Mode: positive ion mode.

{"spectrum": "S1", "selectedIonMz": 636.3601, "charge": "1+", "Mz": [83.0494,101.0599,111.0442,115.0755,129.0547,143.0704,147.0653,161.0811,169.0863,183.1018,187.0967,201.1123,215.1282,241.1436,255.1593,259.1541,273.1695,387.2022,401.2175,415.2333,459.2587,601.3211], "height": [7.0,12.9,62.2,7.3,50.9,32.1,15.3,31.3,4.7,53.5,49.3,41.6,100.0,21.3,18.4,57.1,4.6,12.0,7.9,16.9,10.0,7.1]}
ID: By mass alone: 161.0811 C7H13O4+, 147.0653 C6H11O4+, 143.0704 C7H11O3+, 129.0547 C6H9O3+, 115.0755 C6H11O2+, 111.0442 C6H7O2+, 101.0599 C5H9O2+, 83.0494 C5H7O+. Eluted at 9.9 min.

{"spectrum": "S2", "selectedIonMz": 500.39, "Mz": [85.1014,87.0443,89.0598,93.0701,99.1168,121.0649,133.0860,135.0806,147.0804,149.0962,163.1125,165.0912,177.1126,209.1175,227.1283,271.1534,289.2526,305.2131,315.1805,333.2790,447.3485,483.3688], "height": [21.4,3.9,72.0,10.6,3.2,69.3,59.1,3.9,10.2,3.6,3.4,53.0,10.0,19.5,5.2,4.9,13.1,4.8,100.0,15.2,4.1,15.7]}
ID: By mass alone: 133.0860 C6H13O3+, 121.0649 C8H9O+, 93.0701 C7H9+, 89.0598 C4H9O2+, 85.1014 C6H13+. Eluted at 11.1 min.

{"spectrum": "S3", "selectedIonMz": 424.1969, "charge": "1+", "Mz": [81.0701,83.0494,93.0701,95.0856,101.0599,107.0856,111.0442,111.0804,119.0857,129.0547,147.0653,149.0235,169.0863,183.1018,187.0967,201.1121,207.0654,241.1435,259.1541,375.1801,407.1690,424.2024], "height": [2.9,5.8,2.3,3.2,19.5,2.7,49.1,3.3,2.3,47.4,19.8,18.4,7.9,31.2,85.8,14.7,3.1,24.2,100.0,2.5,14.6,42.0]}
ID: By mass alone: 169.0863 C9H13O3+, 147.0653 C6H11O4+, 129.0547 C6H9O3+, 111.0442 C6H7O2+, 101.0599 C5H9O2+, 83.0494 C5H7O+. Eluted at 9.7 min.

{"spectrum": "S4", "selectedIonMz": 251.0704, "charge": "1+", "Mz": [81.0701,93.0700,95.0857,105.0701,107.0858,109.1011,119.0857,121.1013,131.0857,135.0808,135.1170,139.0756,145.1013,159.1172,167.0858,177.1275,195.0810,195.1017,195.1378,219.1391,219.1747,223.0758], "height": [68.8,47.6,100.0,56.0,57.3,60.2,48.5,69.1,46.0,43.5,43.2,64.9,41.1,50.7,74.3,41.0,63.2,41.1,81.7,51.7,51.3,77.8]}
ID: By mass alone: 95.0857 C7H11+, 93.0700 C7H9+, 81.0701 C6H9+. Eluted at 10.3 min.

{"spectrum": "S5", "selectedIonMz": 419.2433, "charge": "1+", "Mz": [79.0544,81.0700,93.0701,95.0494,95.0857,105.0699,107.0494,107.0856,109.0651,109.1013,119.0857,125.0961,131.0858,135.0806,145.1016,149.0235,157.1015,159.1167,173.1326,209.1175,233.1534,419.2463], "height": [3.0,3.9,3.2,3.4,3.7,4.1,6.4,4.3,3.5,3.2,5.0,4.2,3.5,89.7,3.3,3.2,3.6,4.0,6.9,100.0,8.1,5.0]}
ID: By mass alone: 173.1326 C13H17+, 135.0806 C9H11O+, 119.0857 C9H11+, 107.0494 C7H7O+. Eluted at 8.9 min.

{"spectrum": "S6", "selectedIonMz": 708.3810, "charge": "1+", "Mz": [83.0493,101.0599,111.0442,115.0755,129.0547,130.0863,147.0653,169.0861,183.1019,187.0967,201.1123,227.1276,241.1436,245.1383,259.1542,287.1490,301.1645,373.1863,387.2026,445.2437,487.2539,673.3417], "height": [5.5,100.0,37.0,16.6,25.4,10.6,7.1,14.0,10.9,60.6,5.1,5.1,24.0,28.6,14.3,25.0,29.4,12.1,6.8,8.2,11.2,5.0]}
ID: By mass alone: 147.0653 C6H11O4+, 130.0863 C6H12NO2+, 129.0547 C6H9O3+, 115.0755 C6H11O2+, 111.0442 C6H7O2+, 101.0599 C5H9O2+, 83.0493 C5H7O+. Eluted at 9.9 min.

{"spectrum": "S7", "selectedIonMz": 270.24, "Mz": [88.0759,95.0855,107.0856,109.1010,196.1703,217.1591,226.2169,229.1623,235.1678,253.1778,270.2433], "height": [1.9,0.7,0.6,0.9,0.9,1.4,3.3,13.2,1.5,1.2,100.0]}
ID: Unassigned. Eluted at 8.9 min.

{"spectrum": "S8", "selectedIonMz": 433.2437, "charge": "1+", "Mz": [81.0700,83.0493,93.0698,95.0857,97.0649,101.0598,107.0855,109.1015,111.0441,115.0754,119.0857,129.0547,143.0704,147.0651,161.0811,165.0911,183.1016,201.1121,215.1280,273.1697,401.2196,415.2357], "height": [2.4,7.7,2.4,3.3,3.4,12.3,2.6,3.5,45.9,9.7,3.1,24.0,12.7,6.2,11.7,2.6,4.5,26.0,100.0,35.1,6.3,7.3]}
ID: By mass alone: 161.0811 C7H13O4+, 143.0704 C7H11O3+, 129.0547 C6H9O3+, 115.0754 C6H11O2+, 111.0441 C6H7O2+, 101.0598 C5H9O2+, 83.0493 C5H7O+. Eluted at 9.2 min.

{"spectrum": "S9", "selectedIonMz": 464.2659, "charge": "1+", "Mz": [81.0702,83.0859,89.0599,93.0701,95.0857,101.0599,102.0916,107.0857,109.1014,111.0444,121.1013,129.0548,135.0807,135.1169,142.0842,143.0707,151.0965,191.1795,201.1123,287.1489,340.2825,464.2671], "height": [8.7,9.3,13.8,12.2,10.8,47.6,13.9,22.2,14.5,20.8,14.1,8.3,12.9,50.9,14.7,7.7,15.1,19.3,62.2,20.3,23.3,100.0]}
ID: By mass alone: 143.0707 C7H11O3+, 135.1169 C10H15+, 135.0807 C9H11O+, 129.0548 C6H9O3+, 121.1013 C9H13+, 111.0444 C6H7O2+, 109.1014 C8H13+, 107.0857 C8H11+, 102.0916 C5H12NO+, 101.0599 C5H9O2+, 95.0857 C7H11+, 93.0701 C7H9+, 89.0599 C4H9O2+, 83.0859 C6H11+, 81.0702 C6H9+. Eluted at 9.7 min.

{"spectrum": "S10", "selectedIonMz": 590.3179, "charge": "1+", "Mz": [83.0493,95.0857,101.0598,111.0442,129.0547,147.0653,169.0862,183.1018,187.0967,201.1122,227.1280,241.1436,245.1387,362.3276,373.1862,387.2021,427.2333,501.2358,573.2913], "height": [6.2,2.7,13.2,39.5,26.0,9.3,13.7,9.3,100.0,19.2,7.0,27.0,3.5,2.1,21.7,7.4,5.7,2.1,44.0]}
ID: By mass alone: 147.0653 C6H11O4+, 129.0547 C6H9O3+, 111.0442 C6H7O2+, 101.0598 C5H9O2+, 83.0493 C5H7O+. Eluted at 10.2 min.

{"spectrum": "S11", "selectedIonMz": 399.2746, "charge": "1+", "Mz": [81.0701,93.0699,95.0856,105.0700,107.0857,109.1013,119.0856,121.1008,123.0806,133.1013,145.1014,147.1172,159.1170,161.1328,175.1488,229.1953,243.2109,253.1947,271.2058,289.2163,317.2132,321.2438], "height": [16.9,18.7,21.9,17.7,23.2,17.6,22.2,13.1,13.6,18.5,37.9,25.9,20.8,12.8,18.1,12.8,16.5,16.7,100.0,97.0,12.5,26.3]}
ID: By mass alone: 161.1328 C12H17+, 159.1170 C12H15+, 147.1172 C11H15+, 145.1014 C11H13+, 133.1013 C10H13+, 123.0806 C8H11O+, 121.1008 C9H13+, 119.0856 C9H11+, 109.1013 C8H13+, 107.0857 C8H11+, 105.0700 C8H9+, 95.0856 C7H11+, 93.0699 C7H9+, 81.0701 C6H9+. Eluted at 9.6 min.

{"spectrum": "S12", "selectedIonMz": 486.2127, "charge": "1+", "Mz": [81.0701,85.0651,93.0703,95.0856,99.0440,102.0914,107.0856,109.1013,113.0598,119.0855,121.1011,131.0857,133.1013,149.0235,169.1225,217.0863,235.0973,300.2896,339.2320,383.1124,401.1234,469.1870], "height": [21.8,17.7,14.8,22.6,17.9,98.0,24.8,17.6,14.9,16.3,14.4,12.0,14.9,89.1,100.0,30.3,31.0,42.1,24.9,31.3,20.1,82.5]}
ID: By mass alone: 169.1225 C10H17O2+, 133.1013 C10H13+, 131.0857 C10H11+, 121.1011 C9H13+, 119.0855 C9H11+, 113.0598 C6H9O2+, 109.1013 C8H13+, 107.0856 C8H11+, 102.0914 C5H12NO+, 99.0440 C5H7O2+, 95.0856 C7H11+, 93.0703 C7H9+, 85.0651 C5H9O+, 81.0701 C6H9+. Eluted at 10.6 min.

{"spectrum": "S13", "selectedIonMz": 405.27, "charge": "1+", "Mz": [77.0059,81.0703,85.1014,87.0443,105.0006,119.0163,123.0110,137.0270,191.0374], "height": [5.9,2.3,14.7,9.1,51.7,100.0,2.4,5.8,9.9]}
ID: By mass alone: 87.0443 C4H7O2+, 85.1014 C6H13+. Eluted at 11.2 min.

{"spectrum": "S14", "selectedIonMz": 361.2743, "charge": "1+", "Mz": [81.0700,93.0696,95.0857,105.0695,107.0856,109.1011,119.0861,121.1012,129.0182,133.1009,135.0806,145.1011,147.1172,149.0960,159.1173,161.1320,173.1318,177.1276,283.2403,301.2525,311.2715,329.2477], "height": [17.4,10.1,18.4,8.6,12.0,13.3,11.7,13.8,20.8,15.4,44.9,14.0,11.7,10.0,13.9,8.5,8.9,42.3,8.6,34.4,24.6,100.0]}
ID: By mass alone: 161.1320 C12H17+, 159.1173 C12H15+, 149.0960 C10H13O+, 147.1172 C11H15+, 145.1011 C11H13+, 135.0806 C9H11O+, 133.1009 C10H13+, 121.1012 C9H13+, 119.0861 C9H11+, 109.1011 C8H13+, 107.0856 C8H11+, 105.0695 C8H9+, 95.0857 C7H11+, 93.0696 C7H9+, 81.0700 C6H9+. Eluted at 11.4 min.

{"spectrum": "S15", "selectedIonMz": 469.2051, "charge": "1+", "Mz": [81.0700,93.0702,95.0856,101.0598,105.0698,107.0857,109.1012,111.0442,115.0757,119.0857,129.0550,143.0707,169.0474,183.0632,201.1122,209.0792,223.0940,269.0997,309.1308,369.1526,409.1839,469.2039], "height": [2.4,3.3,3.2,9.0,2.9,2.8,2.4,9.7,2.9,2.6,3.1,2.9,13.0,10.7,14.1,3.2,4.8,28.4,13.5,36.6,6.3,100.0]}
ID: By mass alone: 143.0707 C7H11O3+, 129.0550 C6H9O3+, 119.0857 C9H11+, 115.0757 C6H11O2+, 111.0442 C6H7O2+, 109.1012 C8H13+, 107.0857 C8H11+, 105.0698 C8H9+, 101.0598 C5H9O2+, 95.0856 C7H11+, 93.0702 C7H9+, 81.0700 C6H9+. Eluted at 9.6 min.

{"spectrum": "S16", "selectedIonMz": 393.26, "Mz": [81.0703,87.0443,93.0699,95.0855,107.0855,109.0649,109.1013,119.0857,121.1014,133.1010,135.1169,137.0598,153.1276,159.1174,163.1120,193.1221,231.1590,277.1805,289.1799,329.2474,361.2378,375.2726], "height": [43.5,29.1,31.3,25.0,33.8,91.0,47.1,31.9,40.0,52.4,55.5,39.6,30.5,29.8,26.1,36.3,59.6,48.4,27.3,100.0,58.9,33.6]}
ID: By mass alone: 163.1120 C11H15O+, 159.1174 C12H15+, 153.1276 C10H17O+, 135.1169 C10H15+, 133.1010 C10H13+, 121.1014 C9H13+, 119.0857 C9H11+, 109.1013 C8H13+, 109.0649 C7H9O+, 107.0855 C8H11+, 95.0855 C7H11+, 93.0699 C7H9+, 87.0443 C4H7O2+, 81.0703 C6H9+. Eluted at 11.2 min.

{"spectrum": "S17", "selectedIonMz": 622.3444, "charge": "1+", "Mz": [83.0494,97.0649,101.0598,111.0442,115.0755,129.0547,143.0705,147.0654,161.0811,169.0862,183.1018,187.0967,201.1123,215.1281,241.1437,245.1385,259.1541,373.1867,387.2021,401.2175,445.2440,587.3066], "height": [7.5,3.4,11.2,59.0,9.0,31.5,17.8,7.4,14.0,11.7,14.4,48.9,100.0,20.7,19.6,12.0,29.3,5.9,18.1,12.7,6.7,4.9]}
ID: By mass alone: 161.0811 C7H13O4+, 147.0654 C6H11O4+, 143.0705 C7H11O3+, 129.0547 C6H9O3+, 115.0755 C6H11O2+, 111.0442 C6H7O2+, 101.0598 C5H9O2+, 83.0494 C5H7O+. Eluted at 9.7 min.

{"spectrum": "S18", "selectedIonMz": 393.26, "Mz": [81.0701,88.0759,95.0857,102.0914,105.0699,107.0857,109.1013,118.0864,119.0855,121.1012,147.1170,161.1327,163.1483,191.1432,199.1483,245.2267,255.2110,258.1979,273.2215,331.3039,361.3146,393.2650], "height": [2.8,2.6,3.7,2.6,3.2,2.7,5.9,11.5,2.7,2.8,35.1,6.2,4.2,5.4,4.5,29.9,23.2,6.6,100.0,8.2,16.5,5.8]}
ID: By mass alone: 161.1327 C12H17+, 147.1170 C11H15+, 118.0864 C5H12NO2+, 109.1013 C8H13+. Eluted at 9.8 min.

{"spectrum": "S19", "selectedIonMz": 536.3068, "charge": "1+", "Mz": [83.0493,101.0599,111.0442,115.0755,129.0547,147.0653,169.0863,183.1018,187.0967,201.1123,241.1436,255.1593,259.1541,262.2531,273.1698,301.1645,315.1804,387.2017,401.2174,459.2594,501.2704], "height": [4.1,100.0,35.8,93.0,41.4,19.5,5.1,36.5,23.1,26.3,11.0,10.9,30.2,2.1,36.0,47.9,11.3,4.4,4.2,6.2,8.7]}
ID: By mass alone: 147.0653 C6H11O4+, 129.0547 C6H9O3+, 115.0755 C6H11O2+, 111.0442 C6H7O2+, 101.0599 C5H9O2+. Eluted at 9.5 min.

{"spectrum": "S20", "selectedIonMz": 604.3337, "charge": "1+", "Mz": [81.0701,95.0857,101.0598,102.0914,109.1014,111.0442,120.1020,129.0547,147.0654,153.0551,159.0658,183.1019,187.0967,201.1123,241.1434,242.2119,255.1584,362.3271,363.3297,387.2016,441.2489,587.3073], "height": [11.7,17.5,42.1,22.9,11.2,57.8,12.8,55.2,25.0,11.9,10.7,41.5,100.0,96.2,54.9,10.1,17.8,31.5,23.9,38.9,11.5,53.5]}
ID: By mass alone: 153.0551 C8H9O3+, 147.0654 C6H11O4+, 129.0547 C6H9O3+, 120.1020 C5H14NO2+, 111.0442 C6H7O2+, 109.1014 C8H13+, 102.0914 C5H12NO+, 101.0598 C5H9O2+, 95.0857 C7H11+, 81.0701 C6H9+. Eluted at 10.3 min.

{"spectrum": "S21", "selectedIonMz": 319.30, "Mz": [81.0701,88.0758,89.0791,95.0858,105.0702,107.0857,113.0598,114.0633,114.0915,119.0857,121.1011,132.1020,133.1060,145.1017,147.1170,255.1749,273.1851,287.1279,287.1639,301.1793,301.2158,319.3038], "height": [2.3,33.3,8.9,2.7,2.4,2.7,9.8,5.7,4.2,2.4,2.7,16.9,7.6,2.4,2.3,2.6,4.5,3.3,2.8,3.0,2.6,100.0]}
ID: By mass alone: 147.1170 C11H15+, 121.1011 C9H13+, 119.0857 C9H11+, 114.0915 C6H12NO+, 113.0598 C6H9O2+, 107.0857 C8H11+, 105.0702 C8H9+, 95.0858 C7H11+, 88.0758 C4H10NO+, 81.0701 C6H9+. Eluted at 9.4 min.

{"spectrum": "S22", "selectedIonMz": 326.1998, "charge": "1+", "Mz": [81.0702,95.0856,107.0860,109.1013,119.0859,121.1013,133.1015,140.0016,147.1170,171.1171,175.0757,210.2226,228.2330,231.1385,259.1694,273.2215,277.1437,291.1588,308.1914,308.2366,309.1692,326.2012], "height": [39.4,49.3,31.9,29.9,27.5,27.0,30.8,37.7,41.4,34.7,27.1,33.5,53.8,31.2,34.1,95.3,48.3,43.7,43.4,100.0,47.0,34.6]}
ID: By mass alone: 147.1170 C11H15+, 133.1015 C10H13+, 121.1013 C9H13+, 119.0859 C9H11+, 109.1013 C8H13+, 107.0860 C8H11+, 95.0856 C7H11+, 81.0702 C6H9+. Eluted at 8.7 min.

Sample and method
Source given for the study: environmental samples
MS platform: Q Exactive
Setting: coral reef, Moorea
Material: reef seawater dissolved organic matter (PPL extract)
Extract: solid-phase extraction (PPL)
Dataset: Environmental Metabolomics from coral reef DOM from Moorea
